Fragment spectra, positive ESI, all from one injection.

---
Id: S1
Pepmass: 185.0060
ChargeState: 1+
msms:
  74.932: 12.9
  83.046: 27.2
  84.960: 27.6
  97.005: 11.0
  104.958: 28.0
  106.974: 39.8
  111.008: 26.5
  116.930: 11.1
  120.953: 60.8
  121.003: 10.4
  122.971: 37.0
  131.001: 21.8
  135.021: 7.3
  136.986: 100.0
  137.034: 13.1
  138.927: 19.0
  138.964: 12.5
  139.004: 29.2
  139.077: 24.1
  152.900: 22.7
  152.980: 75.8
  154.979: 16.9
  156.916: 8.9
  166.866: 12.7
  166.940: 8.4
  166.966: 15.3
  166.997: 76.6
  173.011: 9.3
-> Reads as inorganic or metal-containing ion. Confidence 0.80. Eluted at 341 s.

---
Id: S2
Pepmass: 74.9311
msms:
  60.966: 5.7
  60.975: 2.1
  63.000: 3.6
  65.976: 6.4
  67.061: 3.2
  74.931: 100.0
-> Reads as inorganic or metal-containing ion. Confidence 0.65. Eluted at 334 s.

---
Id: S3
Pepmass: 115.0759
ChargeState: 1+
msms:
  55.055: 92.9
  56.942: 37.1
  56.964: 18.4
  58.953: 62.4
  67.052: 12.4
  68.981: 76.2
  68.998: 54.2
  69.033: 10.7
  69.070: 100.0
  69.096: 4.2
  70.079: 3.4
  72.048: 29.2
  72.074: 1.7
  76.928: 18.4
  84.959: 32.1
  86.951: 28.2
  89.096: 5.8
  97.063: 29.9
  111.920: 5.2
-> Best ion formula, uncertain: C6H11O2+. This spectrum alone may not be enough to confirm it. Some main peaks are unassigned, so the spectrum may be mixed. Eluted at 335 s.

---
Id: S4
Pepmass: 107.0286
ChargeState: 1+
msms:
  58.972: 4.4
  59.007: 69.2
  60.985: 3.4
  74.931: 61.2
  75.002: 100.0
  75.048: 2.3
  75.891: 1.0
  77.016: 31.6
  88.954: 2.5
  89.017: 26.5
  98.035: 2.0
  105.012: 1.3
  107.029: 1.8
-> Mass differences fit H2O to 89.017, CH4O to 75.002. No formula scored well. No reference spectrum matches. Eluted at 342 s.

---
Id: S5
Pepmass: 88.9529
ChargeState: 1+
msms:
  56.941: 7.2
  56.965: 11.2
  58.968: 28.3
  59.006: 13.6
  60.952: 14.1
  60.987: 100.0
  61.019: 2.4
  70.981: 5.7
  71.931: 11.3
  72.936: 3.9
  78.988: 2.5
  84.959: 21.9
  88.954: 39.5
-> Reads as inorganic or metal-containing ion. Confidence 0.80. Eluted at 340 s.

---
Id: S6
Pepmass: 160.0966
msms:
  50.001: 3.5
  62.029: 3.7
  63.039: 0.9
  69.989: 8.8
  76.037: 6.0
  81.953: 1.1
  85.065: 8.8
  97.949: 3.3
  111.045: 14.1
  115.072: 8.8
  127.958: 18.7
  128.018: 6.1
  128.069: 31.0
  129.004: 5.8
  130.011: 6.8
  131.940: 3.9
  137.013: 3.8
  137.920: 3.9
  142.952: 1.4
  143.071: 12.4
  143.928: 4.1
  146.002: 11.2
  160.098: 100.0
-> Best ion formula, uncertain: C7H14NO3+. A better scan would help confirm this. Eluted at 344 s.

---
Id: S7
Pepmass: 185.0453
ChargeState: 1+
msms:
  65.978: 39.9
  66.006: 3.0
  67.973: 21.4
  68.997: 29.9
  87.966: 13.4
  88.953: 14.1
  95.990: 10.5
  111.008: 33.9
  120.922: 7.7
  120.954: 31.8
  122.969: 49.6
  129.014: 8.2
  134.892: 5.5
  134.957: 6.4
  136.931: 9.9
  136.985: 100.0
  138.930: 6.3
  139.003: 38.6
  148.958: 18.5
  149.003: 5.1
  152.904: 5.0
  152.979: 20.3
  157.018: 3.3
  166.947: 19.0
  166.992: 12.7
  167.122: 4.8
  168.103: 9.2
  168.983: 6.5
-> Best ion formula, uncertain: C8H9O5+. A better scan would help confirm this. Some main peaks are unassigned, so the spectrum may be mixed. Eluted at 338 s.

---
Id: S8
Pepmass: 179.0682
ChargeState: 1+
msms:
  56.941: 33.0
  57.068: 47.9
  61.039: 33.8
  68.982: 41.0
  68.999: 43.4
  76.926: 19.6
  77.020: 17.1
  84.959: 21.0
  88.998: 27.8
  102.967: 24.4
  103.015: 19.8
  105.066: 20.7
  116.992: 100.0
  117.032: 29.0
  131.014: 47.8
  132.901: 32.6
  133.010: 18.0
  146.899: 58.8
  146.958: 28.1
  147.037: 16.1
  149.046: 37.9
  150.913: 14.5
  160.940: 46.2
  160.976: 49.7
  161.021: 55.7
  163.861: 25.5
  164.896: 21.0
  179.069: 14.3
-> No formula scored well. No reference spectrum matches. Eluted at 349 s.

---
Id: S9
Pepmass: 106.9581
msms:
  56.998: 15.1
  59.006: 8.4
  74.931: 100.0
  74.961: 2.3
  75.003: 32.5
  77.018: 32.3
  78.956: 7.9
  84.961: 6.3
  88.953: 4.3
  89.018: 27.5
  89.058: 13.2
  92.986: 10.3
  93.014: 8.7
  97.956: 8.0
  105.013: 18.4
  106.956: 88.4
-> Mass differences fit CH4O to 74.931. No formula scored well. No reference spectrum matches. Eluted at 343 s.

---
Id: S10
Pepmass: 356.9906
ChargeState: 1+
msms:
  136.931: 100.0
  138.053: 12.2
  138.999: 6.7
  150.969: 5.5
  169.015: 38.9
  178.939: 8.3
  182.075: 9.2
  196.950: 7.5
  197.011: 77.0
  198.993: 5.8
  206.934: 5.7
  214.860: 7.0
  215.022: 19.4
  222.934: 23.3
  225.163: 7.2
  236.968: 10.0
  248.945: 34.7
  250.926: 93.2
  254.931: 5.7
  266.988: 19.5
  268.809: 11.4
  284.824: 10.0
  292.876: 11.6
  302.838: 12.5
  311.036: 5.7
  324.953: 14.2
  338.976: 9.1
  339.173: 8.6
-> Reads as inorganic or metal-containing ion. Confidence 0.65. Eluted at 339 s.

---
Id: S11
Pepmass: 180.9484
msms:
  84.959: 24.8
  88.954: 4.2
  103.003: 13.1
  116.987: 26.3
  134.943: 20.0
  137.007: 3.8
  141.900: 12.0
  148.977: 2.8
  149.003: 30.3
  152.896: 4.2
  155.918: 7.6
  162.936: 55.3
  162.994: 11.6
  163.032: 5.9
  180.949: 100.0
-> Reads as inorganic or metal-containing ion. Confidence 0.80. Eluted at 349 s.

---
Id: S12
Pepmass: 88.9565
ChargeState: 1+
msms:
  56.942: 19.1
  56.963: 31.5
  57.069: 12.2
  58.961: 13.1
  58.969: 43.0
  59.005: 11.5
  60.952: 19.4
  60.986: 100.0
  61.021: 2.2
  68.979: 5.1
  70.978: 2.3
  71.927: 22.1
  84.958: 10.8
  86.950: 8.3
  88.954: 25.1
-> Reads as inorganic or metal-containing ion. Confidence 0.80. Eluted at 350 s.

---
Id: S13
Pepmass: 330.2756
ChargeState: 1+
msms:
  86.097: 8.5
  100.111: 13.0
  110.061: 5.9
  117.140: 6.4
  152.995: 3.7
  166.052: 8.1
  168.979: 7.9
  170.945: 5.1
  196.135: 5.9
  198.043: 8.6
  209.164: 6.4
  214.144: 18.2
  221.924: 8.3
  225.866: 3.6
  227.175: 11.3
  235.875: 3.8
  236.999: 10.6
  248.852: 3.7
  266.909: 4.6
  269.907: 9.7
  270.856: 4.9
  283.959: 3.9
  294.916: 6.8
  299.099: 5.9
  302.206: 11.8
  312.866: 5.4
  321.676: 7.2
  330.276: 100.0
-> No formula scored well. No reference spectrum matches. Eluted at 348 s.

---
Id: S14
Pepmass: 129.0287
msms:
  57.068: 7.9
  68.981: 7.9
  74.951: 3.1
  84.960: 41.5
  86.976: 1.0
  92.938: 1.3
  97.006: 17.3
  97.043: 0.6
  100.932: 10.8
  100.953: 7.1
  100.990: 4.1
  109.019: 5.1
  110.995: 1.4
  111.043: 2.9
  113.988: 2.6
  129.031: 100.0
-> Reads as inorganic or metal-containing ion. A better scan would help confirm this. Confidence 0.78. Eluted at 346 s.

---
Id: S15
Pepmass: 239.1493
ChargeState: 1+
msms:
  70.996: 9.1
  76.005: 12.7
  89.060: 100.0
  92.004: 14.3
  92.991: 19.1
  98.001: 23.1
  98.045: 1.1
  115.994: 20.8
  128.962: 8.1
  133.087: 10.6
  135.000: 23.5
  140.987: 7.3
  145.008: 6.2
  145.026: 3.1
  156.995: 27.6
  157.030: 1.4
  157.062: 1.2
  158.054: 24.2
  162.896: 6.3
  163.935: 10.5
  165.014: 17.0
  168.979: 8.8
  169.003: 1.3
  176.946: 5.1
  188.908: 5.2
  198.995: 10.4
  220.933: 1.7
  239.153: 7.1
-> Tentatively pentaethylene glycol, OCCOCCOCCOCCOCCO (C10H22O6, [M+H]+). Some main peaks are unassigned, so the spectrum may be mixed. Eluted at 336 s.

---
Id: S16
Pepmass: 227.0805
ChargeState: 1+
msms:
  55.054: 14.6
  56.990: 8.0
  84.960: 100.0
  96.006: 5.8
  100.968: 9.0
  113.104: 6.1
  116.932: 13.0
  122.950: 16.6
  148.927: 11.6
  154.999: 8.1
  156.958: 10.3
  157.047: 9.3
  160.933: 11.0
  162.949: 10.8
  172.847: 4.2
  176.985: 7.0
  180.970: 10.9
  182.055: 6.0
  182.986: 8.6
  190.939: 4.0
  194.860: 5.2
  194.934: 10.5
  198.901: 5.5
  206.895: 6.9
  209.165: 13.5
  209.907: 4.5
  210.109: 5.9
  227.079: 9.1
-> Best ion formula, uncertain: C11H12N2NaO2+. A better scan would help confirm this. Some main peaks are unassigned, so the spectrum may be mixed. Eluted at 333 s.

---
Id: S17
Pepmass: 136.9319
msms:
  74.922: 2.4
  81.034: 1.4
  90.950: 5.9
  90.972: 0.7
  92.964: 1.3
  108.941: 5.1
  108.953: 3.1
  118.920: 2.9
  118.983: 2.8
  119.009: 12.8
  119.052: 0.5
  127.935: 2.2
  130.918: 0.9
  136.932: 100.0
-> Reads as inorganic or metal-containing ion. Confidence 0.65. Eluted at 342 s.

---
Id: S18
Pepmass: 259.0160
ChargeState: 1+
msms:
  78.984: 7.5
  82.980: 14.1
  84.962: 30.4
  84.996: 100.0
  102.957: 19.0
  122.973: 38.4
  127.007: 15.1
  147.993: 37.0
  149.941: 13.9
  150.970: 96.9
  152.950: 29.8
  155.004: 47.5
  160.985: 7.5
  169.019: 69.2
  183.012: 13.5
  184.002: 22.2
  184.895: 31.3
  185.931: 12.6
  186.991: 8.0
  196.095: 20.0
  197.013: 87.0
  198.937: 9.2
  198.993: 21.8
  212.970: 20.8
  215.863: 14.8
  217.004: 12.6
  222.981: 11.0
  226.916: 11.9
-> Mass differences fit C2H2O to 217.004, C2H4O2 to 198.993. No formula scored well. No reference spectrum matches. Eluted at 334 s.

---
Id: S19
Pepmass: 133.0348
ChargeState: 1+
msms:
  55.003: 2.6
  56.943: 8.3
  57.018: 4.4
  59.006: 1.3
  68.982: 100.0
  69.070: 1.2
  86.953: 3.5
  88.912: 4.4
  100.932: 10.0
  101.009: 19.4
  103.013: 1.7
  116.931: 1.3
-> Likely magnesium adduct ion: MgC3H9O4+. Confidence 0.74. Eluted at 350 s.

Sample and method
Organism: Mus musculus
Mass spectrometer: 6545 Q-TOF LC/MS
Material: bronchoalveolar lavage fluid
Health: ARDS
Treatment: ARDS, sham treatment
Latitude and longitude as deposited: 40.00 N, 83.02 W
Extract: chloroform-methanol-water (1:3:1)
Study: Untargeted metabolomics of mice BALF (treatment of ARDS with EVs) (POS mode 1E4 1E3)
